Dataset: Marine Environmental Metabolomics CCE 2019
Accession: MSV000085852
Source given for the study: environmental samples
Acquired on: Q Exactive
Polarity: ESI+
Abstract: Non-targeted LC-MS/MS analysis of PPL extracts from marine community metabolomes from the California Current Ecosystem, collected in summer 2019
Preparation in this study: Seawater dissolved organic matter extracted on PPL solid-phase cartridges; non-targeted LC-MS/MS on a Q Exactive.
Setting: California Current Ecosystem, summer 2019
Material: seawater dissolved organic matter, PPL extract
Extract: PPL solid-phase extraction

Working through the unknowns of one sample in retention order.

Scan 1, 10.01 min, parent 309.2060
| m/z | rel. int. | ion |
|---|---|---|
| 81.071 | 108 | C6H9+ |
| 111.044 | 129 | C6H7O2+ loss of C12H22O2 |
| 137.060 | 999 | C8H9O2+ loss of C10H20O2 |
| 175.112 | 100 | C12H15O+ loss of C6H14O3 |
| 191.143 | 97 | C13H19O+ loss of C5H10O3 |
| 203.180 | 97 | C15H23+ loss of C3H6O4 |
| 231.174 | 151 | C16H23O+ loss of C2H6O3 |
| 249.185 | 154 | C16H25O2+ loss of C2H4O2 |
| 277.180 | 558 | C17H25O3+ loss of CH4O |
| 295.190 | 298 | C17H27O4+ loss of CH2 |
Likely formula C18H28O4 ([M+H]+, ion C18H29O4+). Estimated probability 0.79.

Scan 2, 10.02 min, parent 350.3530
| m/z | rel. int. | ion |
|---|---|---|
| 75.092 | 111 | C3H11N2+ |
| 81.071 | 514 | C6H9+ |
| 95.086 | 164 | C7H11+ |
| 112.112 | 317 | C7H14N+ |
| 126.128 | 259 | C8H16N+ |
| 129.139 | 106 | C7H17N2+ |
| 143.154 | 242 | C8H19N2+ |
| 214.228 | 188 | C12H28N3+ loss of C10H16 |
| 279.279 | 282 | C18H35N2+ loss of C4H9N |
| 350.353 | 999 | C22H44N3+ (precursor) |
[M+H]+ of C22H43N3; a weak lead is CC(C)=CCCC(C)=CCCC(C)=CCNCCCNCCCCN or something close to it. Likely class: Organonitrogen compounds. Estimated probability 0.51.

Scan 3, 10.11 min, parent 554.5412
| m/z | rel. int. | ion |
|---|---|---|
| 81.071 | 999 | C6H9+ |
| 95.086 | 313 | C7H11+ |
| 112.113 | 261 | C7H14N+ |
| 126.128 | 187 | C8H16N+ |
| 137.133 | 154 | C10H17+ |
| 143.154 | 252 | C8H19N2+ |
| 276.269 | 763 | C19H34N+ |
| 279.280 | 945 | C18H35N2+ |
| 333.326 | 133 | C22H41N2+ |
| 554.541 | 511 | C37H68N3+ (precursor) |
Ion formula probably C37H68N3+. Estimated probability 0.57.

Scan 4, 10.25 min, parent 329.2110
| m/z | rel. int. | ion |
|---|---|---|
| 81.070 | 556 | C6H9+ |
| 95.086 | 526 | C7H11+ |
| 107.086 | 413 | C8H11+ |
| 109.102 | 413 | C8H13+ |
| 121.101 | 382 | C9H13+ |
| 171.117 | 420 | C13H15+ loss of C8H14O3 |
| 269.154 | 688 | C18H21O2+ loss of C3H8O |
| 297.149 | 437 |  |
| 311.314 | 781 |  |
| 329.212 | 999 | C21H29O3+ (precursor) |
The ion is C21H29O3+. Estimated probability 0.99.
Candidates for C21H28O3 [M+H]+, with the chance of each: C=C(C)C1CCC(=C)C2C3=C(C(=O)C(C)CC12)C(OC)C(C)C3=O: 7%; C=CC1(C)C2C(=O)C=C3C(C)(CCC(=O)OC)C(C(=C)C)CCC321: 4%; none of these: 89%

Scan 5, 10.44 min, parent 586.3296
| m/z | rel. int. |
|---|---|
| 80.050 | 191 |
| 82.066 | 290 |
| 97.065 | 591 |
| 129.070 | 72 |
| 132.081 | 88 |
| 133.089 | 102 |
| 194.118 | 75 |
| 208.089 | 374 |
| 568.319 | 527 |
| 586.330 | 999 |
Ranked ion formulas (unconfirmed): C33H49NO6P+, score 0.84; C35H44N3O5+, score 0.09. Under C33H49NO6P+: main product ions: 568.319 C33H47NO5P+, 194.118 C11H16NO2+, 132.081 C9H10N+, 129.070 C10H9+, 97.065 C6H9O+, 82.066 C5H8N+, 80.050 C5H6N+.

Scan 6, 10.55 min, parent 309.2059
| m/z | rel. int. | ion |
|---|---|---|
| 111.044 | 123 | C6H7O2+ loss of C12H22O2 |
| 115.039 | 121 | C5H7O3+ loss of C13H22O |
| 137.060 | 999 | C8H9O2+ loss of C10H20O2 |
| 193.122 | 178 | C12H17O2+ loss of C6H12O2 |
| 203.180 | 95 | C15H23+ loss of C3H6O4 |
| 231.174 | 138 | C16H23O+ loss of C2H6O3 |
| 249.185 | 169 | C16H25O2+ loss of C2H4O2 |
| 277.180 | 473 | C17H25O3+ loss of CH4O |
| 281.211 | 95 | C17H29O3+ loss of CO |
| 295.190 | 244 | C17H27O4+ loss of CH2 |
Likely formula C18H28O4 ([M+H]+, ion C18H29O4+). Estimated probability 0.79.

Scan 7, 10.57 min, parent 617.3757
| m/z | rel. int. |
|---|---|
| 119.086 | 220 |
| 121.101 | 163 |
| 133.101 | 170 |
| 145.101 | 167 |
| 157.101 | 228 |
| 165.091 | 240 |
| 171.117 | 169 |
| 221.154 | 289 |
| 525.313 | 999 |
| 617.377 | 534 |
Small ions: 171.117 C13H15+, 157.101 C12H13+, 145.101 C11H13+, 133.101 C10H13+, 121.101 C9H13+, 119.086 C9H11+. Ranked ion formulas (unconfirmed): C39H54O4P+, score 0.21; C29H53N4O10+, score 0.10.

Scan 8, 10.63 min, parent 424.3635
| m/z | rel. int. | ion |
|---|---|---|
| 89.060 | 999 |  |
| 107.086 | 282 | C8H11+ |
| 119.085 | 234 | C9H11+ |
| 133.086 | 586 |  |
| 133.101 | 247 | C10H13+ |
| 239.148 | 437 |  |
| 315.196 | 275 |  |
| 343.190 | 305 |  |
| 375.218 | 398 |  |
| 407.337 | 231 | C22H47O6+ loss of NH3 |
[M+NH4]+ of C22H46O6; a weak lead is Laureth-5, CCCCCCCCCCCCOCCOCCOCCOCCOCCO or something close to it. Estimated probability 0.60.
Candidates for C22H46O6 [M+NH4]+, with the chance of each: Laureth-5, CCCCCCCCCCCCOCCOCCOCCOCCOCCO: 60%; none of these: 40%

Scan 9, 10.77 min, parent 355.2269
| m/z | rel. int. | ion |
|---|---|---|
| 93.070 | 358 | C7H9+ |
| 95.086 | 448 | C7H11+ |
| 105.070 | 327 | C8H9+ |
| 133.065 | 393 | C9H9O+ |
| 157.101 | 406 | C12H13+ loss of C11H18O3 |
| 159.080 | 341 | C11H11O+ loss of C12H20O2 |
| 159.117 | 576 | C12H15+ loss of C11H16O3 |
| 201.127 | 592 | C14H17O+ loss of C9H14O2 |
| 323.200 | 999 |  |
| 355.228 | 670 | C23H31O3+ (precursor) |
The ion is C23H31O3+. Estimated probability 1.00.

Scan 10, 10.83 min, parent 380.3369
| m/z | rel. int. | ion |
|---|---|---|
| 85.102 | 171 | C6H13+ |
| 89.060 | 999 |  |
| 107.071 | 83 | C4H11O3+ |
| 133.086 | 485 |  |
| 133.101 | 91 | C10H13+ |
| 151.097 | 85 | C6H15O4+ |
| 177.112 | 78 |  |
| 195.123 | 816 | C8H19O5+ loss of C12H27N |
| 363.310 | 107 |  |
Likely 3,6,9,12-Tetraoxatetracosan-1-ol, CCCCCCCCCCCCOCCOCCOCCOCCO or a close isomer (C20H42O5, [M+NH4]+). Likely class: Organooxygen compounds. Estimated probability 0.80.
Candidates for C20H42O5 [M+NH4]+, with the chance of each: 3,6,9,12-Tetraoxatetracosan-1-ol, CCCCCCCCCCCCOCCOCCOCCOCCO: 80%; 2-[2-[2-[2-(3-methylundecoxy)ethoxy]ethoxy]ethoxy]ethanol, CCCCCCCCC(C)CCOCCOCCOCCOCCO: 6%; none of these: 14%

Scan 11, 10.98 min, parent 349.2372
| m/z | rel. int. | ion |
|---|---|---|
| 93.070 | 84 | C7H9+ |
| 107.086 | 86 | C8H11+ |
| 135.117 | 171 | C10H15+ |
| 149.096 | 91 | C10H13O+ |
| 153.128 | 102 | C10H17O+ loss of C11H16O3 |
| 163.075 | 298 | C10H11O2+ loss of C11H22O2 |
| 175.112 | 95 | C12H15O+ loss of C9H18O3 |
| 231.159 | 222 |  |
| 261.185 | 999 | C17H25O2+ loss of C4H8O2 |
| 317.211 | 457 | C20H29O3+ loss of CH4O |
Likely formula C21H32O4 ([M+H]+, ion C21H33O4+). Estimated probability 0.88.

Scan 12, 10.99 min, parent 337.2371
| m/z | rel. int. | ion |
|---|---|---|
| 81.071 | 113 | C6H9+ |
| 95.086 | 184 | C7H11+ |
| 107.086 | 124 | C8H11+ |
| 119.086 | 100 | C9H11+ |
| 133.101 | 108 | C10H13+ |
| 135.117 | 153 | C10H15+ |
| 137.060 | 146 | C8H9O2+ |
| 147.117 | 127 | C11H15+ loss of C9H18O4 |
| 221.154 | 168 | C14H21O2+ loss of C6H12O2 |
| 305.239 | 999 |  |
Likely formula C20H32O4 ([M+H]+, ion C20H33O4+). Estimated probability 0.92.

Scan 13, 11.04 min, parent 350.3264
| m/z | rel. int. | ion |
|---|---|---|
| 85.102 | 192 | C6H13+ |
| 89.060 | 999 |  |
| 107.071 | 71 | C4H11O3+ |
| 133.086 | 272 |  |
| 133.101 | 50 | C10H13+ |
| 151.097 | 988 | C6H15O4+ loss of C13H29N |
| 333.300 | 186 |  |
[M+NH4]+ of C19H40O4; a weak lead is 2-[2-(2-tridecoxyethoxy)ethoxy]ethanol, CCCCCCCCCCCCCOCCOCCOCCO or something close to it. Likely class: Organooxygen compounds. Estimated probability 0.57.
Candidates for C19H40O4 [M+NH4]+, with the chance of each: 2-[2-(2-tridecoxyethoxy)ethoxy]ethanol, CCCCCCCCCCCCCOCCOCCOCCO: 57%; none of these: 43%

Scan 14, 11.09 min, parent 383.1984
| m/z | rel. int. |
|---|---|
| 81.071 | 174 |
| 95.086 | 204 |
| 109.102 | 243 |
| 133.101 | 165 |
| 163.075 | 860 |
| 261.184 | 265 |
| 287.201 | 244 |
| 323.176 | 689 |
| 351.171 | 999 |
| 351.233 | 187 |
Small ions: 133.101 C10H13+, 109.102 C8H13+, 95.086 C7H11+, 81.071 C6H9+.

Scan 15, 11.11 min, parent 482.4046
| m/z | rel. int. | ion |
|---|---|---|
| 83.086 | 74 | C6H11+ |
| 85.102 | 136 | C6H13+ |
| 89.060 | 999 |  |
| 93.071 | 74 | C7H9+ |
| 95.086 | 85 | C7H11+ |
| 109.102 | 76 | C8H13+ |
| 133.086 | 454 |  |
| 177.112 | 160 |  |
| 283.176 | 167 | C12H27O7+ loss of C13H29N |
| 465.379 | 147 | C25H53O7+ loss of NH3 |
Likely formula C25H52O7 ([M+NH4]+, ion C25H56NO7+). Estimated probability 0.80.
Candidates for C25H52O7 [M+NH4]+, with the chance of each: CCCCCCCCCCCCCOCCOCCOCCOCCOCCOCCO: 13%; CCCCCCCCCCCC(C)OCCOCCOCCOCCOCCOCCO (in silico): 7%; none of these: 80%

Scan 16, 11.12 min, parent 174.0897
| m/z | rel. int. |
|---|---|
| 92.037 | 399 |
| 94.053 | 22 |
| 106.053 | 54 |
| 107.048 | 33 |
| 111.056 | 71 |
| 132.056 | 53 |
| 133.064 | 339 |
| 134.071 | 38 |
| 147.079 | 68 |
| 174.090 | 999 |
Losses from the precursor: HCN to 147.079. Small ions: 134.071 C7H8N3+, 132.056 C7H6N3+, 111.056 C5H7N2O+.

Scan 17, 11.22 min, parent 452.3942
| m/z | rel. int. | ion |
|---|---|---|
| 89.060 | 999 |  |
| 133.086 | 787 |  |
| 149.023 | 89 |  |
| 151.097 | 67 | C6H15O4+ |
| 157.122 | 79 | C9H17O2+ |
| 177.112 | 89 |  |
| 195.124 | 44 | C8H19O5+ |
| 239.149 | 851 | C10H23O6+ |
Likely CCCCCCCCCCCCCCOCCOCCOCCOCCOCCO or a close isomer (C24H50O6, [M+NH4]+). Likely class: Organooxygen compounds. Estimated probability 0.74.
Candidates for C24H50O6 [M+NH4]+, with the chance of each: CCCCCCCCCCCCCCOCCOCCOCCOCCOCCO: 74%; none of these: 26%

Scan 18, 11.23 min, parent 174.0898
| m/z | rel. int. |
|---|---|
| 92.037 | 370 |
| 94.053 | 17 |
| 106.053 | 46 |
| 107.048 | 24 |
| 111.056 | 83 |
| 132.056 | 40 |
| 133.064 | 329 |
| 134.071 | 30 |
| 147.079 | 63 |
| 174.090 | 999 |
Losses from the precursor: HCN to 147.079. Small ions: 134.071 C7H8N3+, 132.056 C7H6N3+.

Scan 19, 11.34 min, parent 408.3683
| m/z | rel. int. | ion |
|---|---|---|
| 85.102 | 151 | C6H13+ |
| 89.060 | 999 |  |
| 107.071 | 59 | C4H11O3+ |
| 117.055 | 220 | C5H9O3+ |
| 133.086 | 403 |  |
| 151.095 | 49 |  |
| 161.081 | 56 | C7H13O4+ |
| 177.112 | 110 |  |
| 195.123 | 395 | C8H19O5+ |
| 391.342 | 341 | C22H47O5+ loss of NH3 |
[M+NH4]+ of C22H46O5; a weak lead is 2-[2-[2-(2-tetradecoxyethoxy)ethoxy]ethoxy]ethanol, CCCCCCCCCCCCCCOCCOCCOCCOCCO or something close to it. Likely class: Organooxygen compounds. Estimated probability 0.67.
Candidates for C22H46O5 [M+NH4]+, with the chance of each: 2-[2-[2-(2-tetradecoxyethoxy)ethoxy]ethoxy]ethanol, CCCCCCCCCCCCCCOCCOCCOCCOCCO: 67%; none of these: 33%

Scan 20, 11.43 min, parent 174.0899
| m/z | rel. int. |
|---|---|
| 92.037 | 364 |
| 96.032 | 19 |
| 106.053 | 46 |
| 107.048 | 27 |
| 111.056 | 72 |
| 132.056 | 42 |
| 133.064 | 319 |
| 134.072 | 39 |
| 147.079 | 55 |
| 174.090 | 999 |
Losses from the precursor: HCN to 147.079. Small ions: 134.072 C7H8N3+, 132.056 C7H6N3+.

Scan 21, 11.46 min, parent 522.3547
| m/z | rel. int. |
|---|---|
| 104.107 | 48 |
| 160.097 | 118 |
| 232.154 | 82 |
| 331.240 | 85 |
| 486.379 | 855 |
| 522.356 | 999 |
Losses from the precursor: HCl to 486.379. Small ions: 160.097 C7H14NO3+, 104.107 C5H14NO+.

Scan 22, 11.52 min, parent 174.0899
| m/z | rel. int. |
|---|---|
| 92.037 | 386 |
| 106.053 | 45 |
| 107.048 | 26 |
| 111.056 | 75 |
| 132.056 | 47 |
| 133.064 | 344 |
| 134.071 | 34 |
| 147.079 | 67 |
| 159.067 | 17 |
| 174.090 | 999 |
Losses from the precursor: HCN to 147.079. Small ions: 134.071 C7H8N3+, 132.056 C7H6N3+.

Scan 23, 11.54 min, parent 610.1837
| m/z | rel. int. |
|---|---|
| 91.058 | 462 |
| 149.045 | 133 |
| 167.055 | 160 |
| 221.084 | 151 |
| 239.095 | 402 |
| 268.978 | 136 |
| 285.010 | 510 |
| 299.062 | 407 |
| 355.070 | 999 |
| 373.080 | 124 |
Likely siloxane background ion. Estimated probability 0.95.

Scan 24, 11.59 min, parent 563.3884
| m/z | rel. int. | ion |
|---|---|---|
| 119.086 | 313 | C9H11+ |
| 133.101 | 999 | C10H13+ |
| 143.085 | 227 | C11H11+ |
| 145.101 | 270 | C11H13+ |
| 157.101 | 518 | C12H13+ |
| 171.117 | 360 | C13H15+ |
| 173.133 | 447 | C13H17+ |
| 221.154 | 283 | C14H21O2+ |
| 471.326 | 511 | C33H43O2+ loss of C7H8 |
| 563.392 | 244 | C40H51O2+ (precursor) |
Likely formula C40H50O2 ([M+H]+, ion C40H51O2+). Likely class: Prenol lipids. Estimated probability 0.80.

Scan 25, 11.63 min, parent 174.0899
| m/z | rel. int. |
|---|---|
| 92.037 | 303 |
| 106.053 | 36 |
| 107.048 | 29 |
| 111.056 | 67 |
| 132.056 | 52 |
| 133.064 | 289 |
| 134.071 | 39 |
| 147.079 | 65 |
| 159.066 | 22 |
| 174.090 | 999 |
Losses from the precursor: HCN to 147.079. Small ions: 134.071 C7H8N3+, 132.056 C7H6N3+.

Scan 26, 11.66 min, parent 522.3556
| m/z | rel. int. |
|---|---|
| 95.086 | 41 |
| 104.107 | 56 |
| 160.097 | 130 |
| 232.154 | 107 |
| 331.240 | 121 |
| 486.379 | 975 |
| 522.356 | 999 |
Small ions: 160.097 C7H14NO3+, 104.107 C5H14NO+.

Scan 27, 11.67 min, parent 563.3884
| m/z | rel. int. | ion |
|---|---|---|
| 119.086 | 255 | C9H11+ |
| 133.101 | 999 | C10H13+ |
| 145.101 | 234 | C11H13+ |
| 157.101 | 502 | C12H13+ |
| 171.117 | 338 | C13H15+ |
| 173.133 | 395 | C13H17+ |
| 203.143 | 214 | C14H19O+ |
| 221.154 | 231 | C14H21O2+ |
| 471.326 | 401 | C33H43O2+ loss of C7H8 |
| 563.389 | 212 | C40H51O2+ (precursor) |
Likely formula C40H50O2 ([M+H]+, ion C40H51O2+). Likely class: Prenol lipids. Estimated probability 0.80.

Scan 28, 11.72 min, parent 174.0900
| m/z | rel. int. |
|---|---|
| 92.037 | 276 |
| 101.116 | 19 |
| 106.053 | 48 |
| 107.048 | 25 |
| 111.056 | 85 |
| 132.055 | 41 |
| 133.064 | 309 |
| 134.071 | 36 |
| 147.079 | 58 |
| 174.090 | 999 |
Losses from the precursor: HCN to 147.079. Small ions: 134.071 C7H8N3+.

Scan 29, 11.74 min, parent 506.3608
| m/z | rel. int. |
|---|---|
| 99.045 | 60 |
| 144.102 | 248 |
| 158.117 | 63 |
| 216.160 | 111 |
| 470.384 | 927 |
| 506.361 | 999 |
Losses from the precursor: HCl to 470.384. Small ions: 144.102 C7H14NO2+, 99.045 C5H7O2+.

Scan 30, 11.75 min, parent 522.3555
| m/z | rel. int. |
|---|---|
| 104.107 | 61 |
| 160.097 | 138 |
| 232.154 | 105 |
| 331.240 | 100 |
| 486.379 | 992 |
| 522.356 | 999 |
Losses from the precursor: HCl to 486.379. Small ions: 104.107 C5H14NO+.

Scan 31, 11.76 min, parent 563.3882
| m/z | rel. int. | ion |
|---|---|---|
| 119.086 | 274 | C9H11+ |
| 133.101 | 999 | C10H13+ |
| 145.101 | 280 | C11H13+ |
| 157.101 | 515 | C12H13+ |
| 165.091 | 231 | C10H13O2+ |
| 171.117 | 395 | C13H15+ |
| 173.133 | 451 | C13H17+ |
| 221.154 | 264 | C14H21O2+ |
| 471.326 | 577 | C33H43O2+ loss of C7H8 |
| 563.391 | 253 | C40H51O2+ (precursor) |
Likely formula C40H50O2 ([M+H]+, ion C40H51O2+). Likely class: Prenol lipids. Estimated probability 0.80.

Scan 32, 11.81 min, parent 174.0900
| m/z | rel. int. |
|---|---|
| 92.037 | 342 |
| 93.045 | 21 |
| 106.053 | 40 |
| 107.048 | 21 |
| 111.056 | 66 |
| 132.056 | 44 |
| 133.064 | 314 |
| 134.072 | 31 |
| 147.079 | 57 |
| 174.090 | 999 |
Losses from the precursor: HCN to 147.079. Small ions: 134.072 C7H8N3+, 132.056 C7H6N3+.

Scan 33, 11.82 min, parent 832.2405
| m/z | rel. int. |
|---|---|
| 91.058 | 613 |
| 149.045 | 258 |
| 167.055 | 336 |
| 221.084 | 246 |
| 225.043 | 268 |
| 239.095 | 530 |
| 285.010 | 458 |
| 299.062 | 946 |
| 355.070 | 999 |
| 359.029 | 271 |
Likely siloxane background ion. Estimated probability 0.95.

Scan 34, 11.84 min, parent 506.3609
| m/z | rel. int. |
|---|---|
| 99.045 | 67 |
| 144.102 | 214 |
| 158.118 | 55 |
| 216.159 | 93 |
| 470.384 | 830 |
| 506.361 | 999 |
Small ions: 158.118 C8H16NO2+, 144.102 C7H14NO2+, 99.045 C5H7O2+.
